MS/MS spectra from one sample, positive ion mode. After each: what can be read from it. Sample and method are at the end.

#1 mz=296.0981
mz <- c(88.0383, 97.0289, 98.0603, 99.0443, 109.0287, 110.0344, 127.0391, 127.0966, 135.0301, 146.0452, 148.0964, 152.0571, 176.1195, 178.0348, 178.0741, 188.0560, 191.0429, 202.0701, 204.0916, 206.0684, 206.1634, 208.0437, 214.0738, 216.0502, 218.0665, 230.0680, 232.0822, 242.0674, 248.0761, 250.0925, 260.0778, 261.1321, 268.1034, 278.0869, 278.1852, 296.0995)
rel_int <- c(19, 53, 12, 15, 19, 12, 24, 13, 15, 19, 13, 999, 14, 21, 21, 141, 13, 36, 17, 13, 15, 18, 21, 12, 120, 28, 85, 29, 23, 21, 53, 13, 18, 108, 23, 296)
annotation <- c(NA, "C5H5O2+", NA, NA, NA, NA, NA, NA, NA, NA, NA, "C5H6N5O+", NA, NA, NA, NA, NA, NA, NA, NA, NA, NA, NA, NA, "C9H8N5O2+ loss of C2H6O3", NA, "C10H10N5O2+ loss of CH2O2 + H2O", NA, NA, NA, "C11H10N5O3+ loss of 2 H2O", NA, NA, "C11H12N5O4+ loss of H2O", NA, "C11H14N5O5+ (precursor)")
Result: Likely formula C11H13N5O5 ([M+H]+, ion C11H14N5O5+). Confidence 0.85. Elutes at 1.1 min.

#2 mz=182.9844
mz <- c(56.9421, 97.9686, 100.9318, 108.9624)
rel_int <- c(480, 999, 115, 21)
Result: Probably not a sample metabolite as such: iron adduct ion, FeC5H7N2O2+. Confidence 0.81. Elutes at 0.9 min.

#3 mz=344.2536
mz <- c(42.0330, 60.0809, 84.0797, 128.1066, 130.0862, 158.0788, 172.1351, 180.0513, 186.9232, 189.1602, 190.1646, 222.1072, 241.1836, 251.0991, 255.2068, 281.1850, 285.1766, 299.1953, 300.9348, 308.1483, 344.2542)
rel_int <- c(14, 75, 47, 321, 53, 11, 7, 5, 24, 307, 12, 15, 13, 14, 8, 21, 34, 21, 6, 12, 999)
annotation <- c("C2H4N+", "C3H10N+", "C5H10N+", "C7H14NO+", "C6H12NO2+", NA, NA, NA, NA, "C9H21N2O2+", NA, NA, NA, NA, NA, "C15H25N2O3+ loss of C2H9NO", NA, "C15H27N2O4+ loss of C2H7N", NA, NA, "C17H34N3O4+ (precursor)")
Result: Tentative composition C17H34N3O4+. Class: Carboxylic acids and derivatives. Confidence 0.59. Elutes at 1.1 min.

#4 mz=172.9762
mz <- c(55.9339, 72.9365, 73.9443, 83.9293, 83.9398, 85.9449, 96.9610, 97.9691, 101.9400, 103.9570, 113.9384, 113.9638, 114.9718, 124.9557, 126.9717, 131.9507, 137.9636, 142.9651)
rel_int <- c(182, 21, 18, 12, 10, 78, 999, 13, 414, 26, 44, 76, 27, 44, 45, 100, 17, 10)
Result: Likely inorganic or metal-containing ion. Confidence 0.80. Elutes at 0.9 min.

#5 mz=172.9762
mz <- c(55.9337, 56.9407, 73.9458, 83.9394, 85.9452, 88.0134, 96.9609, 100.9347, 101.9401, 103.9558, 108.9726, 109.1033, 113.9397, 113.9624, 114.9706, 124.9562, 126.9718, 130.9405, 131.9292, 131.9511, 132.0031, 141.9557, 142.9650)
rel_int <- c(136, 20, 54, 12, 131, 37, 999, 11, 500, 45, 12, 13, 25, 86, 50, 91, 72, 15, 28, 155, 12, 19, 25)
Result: Likely inorganic or metal-containing ion. Confidence 0.80. Elutes at 0.0 min.

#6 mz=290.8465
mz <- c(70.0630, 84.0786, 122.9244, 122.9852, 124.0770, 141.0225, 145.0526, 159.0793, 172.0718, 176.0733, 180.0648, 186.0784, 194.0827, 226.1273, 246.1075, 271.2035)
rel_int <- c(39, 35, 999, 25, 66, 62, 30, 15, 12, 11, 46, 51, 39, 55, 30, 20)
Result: Likely inorganic or metal-containing ion. This scan alone may not settle the call. Confidence 0.78. Elutes at 1.0 min.

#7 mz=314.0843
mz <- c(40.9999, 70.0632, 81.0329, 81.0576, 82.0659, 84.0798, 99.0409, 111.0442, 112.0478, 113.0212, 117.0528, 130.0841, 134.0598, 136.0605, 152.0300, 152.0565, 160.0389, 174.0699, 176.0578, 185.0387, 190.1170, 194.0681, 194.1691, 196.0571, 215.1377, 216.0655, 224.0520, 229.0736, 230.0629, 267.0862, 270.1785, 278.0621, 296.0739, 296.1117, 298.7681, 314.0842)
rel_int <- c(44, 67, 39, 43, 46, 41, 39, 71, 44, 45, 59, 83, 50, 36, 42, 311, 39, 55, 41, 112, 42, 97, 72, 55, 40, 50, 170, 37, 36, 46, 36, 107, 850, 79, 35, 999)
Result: Neutral losses: H2O to 296.0739. Small ions: 82.0659 C5H8N+. Elutes at 1.1 min.

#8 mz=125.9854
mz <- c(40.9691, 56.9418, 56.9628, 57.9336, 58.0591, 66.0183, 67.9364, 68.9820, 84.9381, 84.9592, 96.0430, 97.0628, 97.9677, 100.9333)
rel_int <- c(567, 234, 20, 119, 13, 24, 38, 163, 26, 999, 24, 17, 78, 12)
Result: Likely inorganic or metal-containing ion. This scan alone may not settle the call. Confidence 0.78. Elutes at 1.0 min.

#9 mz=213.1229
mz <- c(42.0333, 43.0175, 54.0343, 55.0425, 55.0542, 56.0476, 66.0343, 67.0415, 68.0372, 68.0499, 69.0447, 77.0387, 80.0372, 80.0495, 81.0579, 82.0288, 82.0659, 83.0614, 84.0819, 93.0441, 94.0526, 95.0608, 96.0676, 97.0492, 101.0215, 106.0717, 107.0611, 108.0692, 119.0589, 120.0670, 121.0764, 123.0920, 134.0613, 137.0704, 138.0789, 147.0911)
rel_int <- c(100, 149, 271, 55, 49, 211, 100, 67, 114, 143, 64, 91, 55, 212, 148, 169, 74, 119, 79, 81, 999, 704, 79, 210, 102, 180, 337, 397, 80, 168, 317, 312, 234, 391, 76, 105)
annotation <- c("C2H4N+", "C2H3O+", "C3H4N+", NA, "C4H7+", NA, "C4H4N+", NA, NA, "C4H6N+", "C3H5N2+", "C6H5+", NA, "C5H6N+", NA, "C4H4NO+", "C5H8N+", "C4H7N2+", NA, "C5H5N2+", "C5H6N2+•", "C5H7N2+", NA, NA, NA, NA, "C6H7N2+", "C6H8N2+•", NA, NA, "C7H9N2+ loss of C3H8O3", "C7H11N2+ loss of C3H6O3", NA, "C7H9N2O+ loss of C3H8O2", NA, "C9H11N2+ loss of CH6O3")
Result: Likely formula C10H16N2O3 ([M+H]+, ion C10H17N2O3+). Confidence 0.81. Elutes at 1.1 min.

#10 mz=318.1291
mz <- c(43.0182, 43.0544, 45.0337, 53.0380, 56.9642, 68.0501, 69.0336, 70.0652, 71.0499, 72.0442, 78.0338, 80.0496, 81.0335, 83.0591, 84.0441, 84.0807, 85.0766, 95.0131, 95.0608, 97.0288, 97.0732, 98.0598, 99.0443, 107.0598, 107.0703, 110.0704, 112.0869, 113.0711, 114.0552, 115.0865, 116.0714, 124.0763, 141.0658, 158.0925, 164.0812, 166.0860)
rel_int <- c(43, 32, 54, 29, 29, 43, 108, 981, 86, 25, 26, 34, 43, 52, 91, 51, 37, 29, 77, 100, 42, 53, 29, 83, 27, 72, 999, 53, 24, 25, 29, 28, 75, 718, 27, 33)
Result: Ranked ion formulas (unconfirmed): C12H20N3O7+ (94% of fragment height). Top candidate: [M+H]+ of C12H19N3O7. Under C12H20N3O7+: fragment formulas: 158.0925 C6H12N3O2+, 141.0658 C6H9N2O2+, 113.0711 C5H9N2O+, 112.0869 C5H10N3+, 110.0704 C5H8N3+, 107.0598 C6H7N2+, 98.0598 C5H8NO+, 97.0288 C5H5O2+, 95.0608 C5H7N2+, 84.0807 C5H10N+, 84.0441 C4H6NO+, 81.0335 C5H5O+, 71.0499 C4H7O+, 70.0652 C4H8N+, 69.0336 C4H5O+, 68.0501 C4H6N+, 45.0337 C2H5O+, 43.0182 C2H3O+. Elutes at 1.1 min.

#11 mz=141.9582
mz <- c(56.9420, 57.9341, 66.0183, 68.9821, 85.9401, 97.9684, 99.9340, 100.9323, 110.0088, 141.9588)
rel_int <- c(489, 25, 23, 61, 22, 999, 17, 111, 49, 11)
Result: Likely inorganic or metal-containing ion. Confidence 0.80. Elutes at 1.0 min.

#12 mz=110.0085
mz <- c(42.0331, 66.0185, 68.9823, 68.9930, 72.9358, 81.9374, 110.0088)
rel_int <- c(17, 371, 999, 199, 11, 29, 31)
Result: Tentative composition CH4NO5+. Some main peaks are unassigned, so the spectrum may be mixed. Elutes at 1.0 min.

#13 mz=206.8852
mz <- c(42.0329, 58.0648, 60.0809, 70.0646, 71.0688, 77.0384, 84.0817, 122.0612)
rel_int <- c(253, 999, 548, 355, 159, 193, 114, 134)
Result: Not annotated. Elutes at 1.0 min.

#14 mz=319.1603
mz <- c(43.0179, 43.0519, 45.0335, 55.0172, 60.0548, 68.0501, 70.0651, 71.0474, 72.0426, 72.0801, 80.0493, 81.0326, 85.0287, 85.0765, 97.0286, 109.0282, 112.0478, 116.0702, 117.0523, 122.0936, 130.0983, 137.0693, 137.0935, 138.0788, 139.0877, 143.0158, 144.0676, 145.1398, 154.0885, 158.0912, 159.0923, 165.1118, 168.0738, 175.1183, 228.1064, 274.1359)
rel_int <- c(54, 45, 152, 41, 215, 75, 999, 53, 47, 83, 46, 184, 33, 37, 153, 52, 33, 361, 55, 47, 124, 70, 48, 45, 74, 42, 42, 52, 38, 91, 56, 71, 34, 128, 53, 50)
annotation <- c("C2H3O+", NA, "C2H5O+", "C3H3O+", NA, "C4H6N+", "C4H8N+", NA, NA, "C4H10N+", "C5H6N+", "C5H5O+", NA, NA, "C5H5O2+", "C6H5O2+", NA, "C5H10NO2+", NA, NA, "C5H12N3O+", NA, NA, NA, NA, NA, NA, NA, NA, "C6H12N3O2+", "C10H11N2+", "C7H17O4+", NA, "C6H15N4O2+", NA, NA)
Result: Likely formula C12H22N4O6 ([M+H]+, ion C12H23N4O6+). Class: Carboxylic acids and derivatives. This scan alone may not settle the call. Confidence 0.82. Elutes at 1.0 min.
Candidates for C12H22N4O6 [M+H]+, with the chance of each: Imidazolone A, NC(CCCN=C1NC(=O)C(CC(O)C(O)CO)N1)C(=O)O 0.29; NC1=NC(CC(O)C(O)CO)C(=O)N1CCCC(N)C(=O)O 0.09; N=C1NC(=O)C(CC(O)C(O)CO)N1CCCC(N)C(=O)O 0.06; CC1(O)NC(=NCCCC(N)C(=O)O)NC(C)(C(=O)O)C1O 0.03; something else 0.53

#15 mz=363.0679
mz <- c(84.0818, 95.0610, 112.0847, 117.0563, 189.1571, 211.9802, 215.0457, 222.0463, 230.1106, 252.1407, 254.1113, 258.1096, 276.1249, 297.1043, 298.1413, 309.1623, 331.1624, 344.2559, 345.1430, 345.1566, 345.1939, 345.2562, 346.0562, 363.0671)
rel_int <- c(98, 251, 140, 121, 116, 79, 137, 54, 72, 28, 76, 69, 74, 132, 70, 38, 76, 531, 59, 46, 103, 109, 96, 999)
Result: Small ions: 95.0610 C5H7N2+, 84.0818 C5H10N+. Often a marker: 84.0818 (lysine or pipecolate immonium); isomers are possible. Elutes at 1.1 min.

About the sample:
Species: Penicillium atrosanguineum
Acquired on: 6545 Q-TOF LC/MS
Preparation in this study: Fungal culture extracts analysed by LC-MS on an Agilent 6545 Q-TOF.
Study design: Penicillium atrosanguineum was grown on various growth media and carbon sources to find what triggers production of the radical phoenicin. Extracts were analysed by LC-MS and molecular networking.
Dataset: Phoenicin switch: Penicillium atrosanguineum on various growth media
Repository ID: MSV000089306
